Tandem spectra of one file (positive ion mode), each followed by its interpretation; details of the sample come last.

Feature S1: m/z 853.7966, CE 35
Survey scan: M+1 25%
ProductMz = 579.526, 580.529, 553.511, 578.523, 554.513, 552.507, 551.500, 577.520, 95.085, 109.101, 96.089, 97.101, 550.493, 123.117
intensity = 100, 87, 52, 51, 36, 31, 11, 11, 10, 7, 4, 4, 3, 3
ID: Best ion formula, uncertain: C52H105N2O6+. Another ion of the same compound would help confirm this. Eluted at 773 s.

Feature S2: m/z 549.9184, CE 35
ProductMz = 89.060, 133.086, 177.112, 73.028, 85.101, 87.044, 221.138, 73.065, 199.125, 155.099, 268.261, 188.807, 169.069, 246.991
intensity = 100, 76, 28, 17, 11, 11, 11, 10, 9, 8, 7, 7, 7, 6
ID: Likely multiply charged ion. Another ion of the same compound would help confirm this. The spectrum may be mixed. Eluted at 765 s.

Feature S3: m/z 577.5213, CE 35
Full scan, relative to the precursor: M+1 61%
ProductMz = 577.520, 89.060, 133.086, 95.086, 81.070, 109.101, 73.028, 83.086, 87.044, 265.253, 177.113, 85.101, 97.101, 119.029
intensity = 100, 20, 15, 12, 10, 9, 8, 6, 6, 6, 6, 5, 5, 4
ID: C37H69O4+; most likely C37H70O5 as [M+H-H2O]+. No structure assigned. Class: Glycerolipids. Eluted at 773 s.
Fragment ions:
- m/z 73.028 C3H5O2+
- m/z 81.070 C6H9+
- m/z 83.086 C6H11+
- m/z 85.101 C6H13+
- m/z 87.044 C4H7O2+
- m/z 95.086 C7H11+
- m/z 97.101 C7H13+
- m/z 109.101 C8H13+
- m/z 265.253 C18H33O+
- m/z 577.520 C37H69O4+ precursor

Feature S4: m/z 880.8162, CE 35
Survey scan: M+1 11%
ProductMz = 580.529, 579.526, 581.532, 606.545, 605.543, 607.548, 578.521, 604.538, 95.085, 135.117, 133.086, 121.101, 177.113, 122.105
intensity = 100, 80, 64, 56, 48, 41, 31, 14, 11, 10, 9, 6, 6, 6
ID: Small ions: 95.085 C7H11+. No formula scored well. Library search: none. Eluted at 774 s.

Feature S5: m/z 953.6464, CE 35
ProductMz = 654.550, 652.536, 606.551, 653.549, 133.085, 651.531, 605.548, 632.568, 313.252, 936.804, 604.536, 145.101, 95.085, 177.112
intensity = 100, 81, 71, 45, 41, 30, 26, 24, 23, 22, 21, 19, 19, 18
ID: Likely the lipid PI 44:4 (C53H95O13P, [M+H-H2O]+). This scan alone may not settle the call. Eluted at 767 s.
Fragment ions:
- m/z 95.085 C7H11+
- m/z 145.101 C11H13+
- m/z 313.252 C22H33O+
- m/z 605.548 C39H73O4+
- m/z 651.531 C36H76O7P+

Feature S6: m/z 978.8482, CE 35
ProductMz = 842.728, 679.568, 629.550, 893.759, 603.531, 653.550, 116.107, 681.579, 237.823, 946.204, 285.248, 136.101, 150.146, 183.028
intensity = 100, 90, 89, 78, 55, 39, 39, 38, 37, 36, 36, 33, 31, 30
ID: The ion is C63H112NO6+. Eluted at 760 s.

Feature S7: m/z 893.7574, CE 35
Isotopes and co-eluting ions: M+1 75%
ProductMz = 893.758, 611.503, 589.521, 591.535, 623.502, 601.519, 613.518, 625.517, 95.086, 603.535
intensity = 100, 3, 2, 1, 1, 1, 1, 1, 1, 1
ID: Best ion formula, uncertain: C56H102NaO6+. Eluted at 765 s.
Fragment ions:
- m/z 95.086 C7H11+
- m/z 589.521 C38H69O4+
- m/z 591.535 C38H71O4+
- m/z 603.535 C39H71O4+
- m/z 623.502 C39H68NaO4+
- m/z 893.758 C56H102NaO6+ precursor

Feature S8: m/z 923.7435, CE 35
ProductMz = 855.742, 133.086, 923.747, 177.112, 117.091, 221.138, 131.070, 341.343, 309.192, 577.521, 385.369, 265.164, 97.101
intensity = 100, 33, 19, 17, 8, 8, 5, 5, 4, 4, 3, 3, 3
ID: Best ion formula, uncertain: C57H104KO6+. Eluted at 774 s.
Fragment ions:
- m/z 117.091 C6H13O2+
- m/z 131.070 C6H11O3+
- m/z 341.343 C22H45O2+
- m/z 855.742 C55H99O6+
- m/z 923.747 C57H104KO6+ precursor

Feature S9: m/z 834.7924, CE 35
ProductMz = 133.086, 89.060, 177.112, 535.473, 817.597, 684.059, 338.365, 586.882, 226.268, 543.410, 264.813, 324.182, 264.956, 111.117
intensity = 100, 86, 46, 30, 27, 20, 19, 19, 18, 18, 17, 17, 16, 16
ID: Best ion formula, uncertain: C53H104NO5+. Eluted at 762 s.
Fragment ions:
- m/z 111.117 C8H15+
- m/z 535.473 C34H63O4+

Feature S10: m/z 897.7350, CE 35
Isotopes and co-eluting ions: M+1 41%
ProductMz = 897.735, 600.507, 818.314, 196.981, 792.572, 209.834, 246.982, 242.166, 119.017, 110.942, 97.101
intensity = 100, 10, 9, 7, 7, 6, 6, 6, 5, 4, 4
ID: The ion is C55H102KO6+. Another ion of the same compound would help confirm this. Eluted at 768 s.

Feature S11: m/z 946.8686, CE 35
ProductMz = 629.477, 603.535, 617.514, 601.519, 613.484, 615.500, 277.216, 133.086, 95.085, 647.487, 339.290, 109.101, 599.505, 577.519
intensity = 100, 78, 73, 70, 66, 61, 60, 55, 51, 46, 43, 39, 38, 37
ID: The ion is C60H114NO6+. What was isolated is the M+2 isotope of that ion. The spectrum may be mixed. Eluted at 770 s.

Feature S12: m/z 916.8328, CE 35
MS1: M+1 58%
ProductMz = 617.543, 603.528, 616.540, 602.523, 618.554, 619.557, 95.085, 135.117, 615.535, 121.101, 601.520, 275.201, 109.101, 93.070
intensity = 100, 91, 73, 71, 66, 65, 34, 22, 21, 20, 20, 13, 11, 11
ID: The ion is C58H110NO6+. Eluted at 762 s.

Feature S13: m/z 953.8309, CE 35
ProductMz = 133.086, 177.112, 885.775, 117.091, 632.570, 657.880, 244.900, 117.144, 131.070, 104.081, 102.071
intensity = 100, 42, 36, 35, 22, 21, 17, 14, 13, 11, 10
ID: Small ions: 131.070 C6H11O3+, 117.091 C6H13O2+, 104.081 C3H10N3O+. No formula scored well. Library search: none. Eluted at 771 s.

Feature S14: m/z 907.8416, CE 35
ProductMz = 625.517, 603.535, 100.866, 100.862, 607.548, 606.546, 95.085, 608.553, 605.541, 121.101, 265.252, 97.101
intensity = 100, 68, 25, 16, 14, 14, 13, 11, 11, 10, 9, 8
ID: Best ion formula, uncertain: C56H111N2O6+. Another ion of the same compound would help confirm this. The spectrum may be mixed. Eluted at 775 s.

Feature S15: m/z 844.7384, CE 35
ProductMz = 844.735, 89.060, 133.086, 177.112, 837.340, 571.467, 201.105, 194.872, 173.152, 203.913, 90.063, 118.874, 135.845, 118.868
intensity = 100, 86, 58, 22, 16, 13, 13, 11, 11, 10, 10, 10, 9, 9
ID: C53H98NO6+; most likely C53H94O6 as [M+NH4]+. No structure assigned. Class: Glycerolipids. This scan alone may not settle the call. The spectrum may be mixed. Eluted at 762 s.

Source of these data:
Organism: Homo sapiens
Instrument: Obitrap ID-X Tribrid
Study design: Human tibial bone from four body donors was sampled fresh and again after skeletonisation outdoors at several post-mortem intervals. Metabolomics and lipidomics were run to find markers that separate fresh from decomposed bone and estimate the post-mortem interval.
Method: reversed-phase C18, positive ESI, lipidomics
Decomposition stage: Fresh
Clinical group: deceased body donor
Material: tibial bone
Time: 2-10 days (fresh, pre-placement)
Dataset: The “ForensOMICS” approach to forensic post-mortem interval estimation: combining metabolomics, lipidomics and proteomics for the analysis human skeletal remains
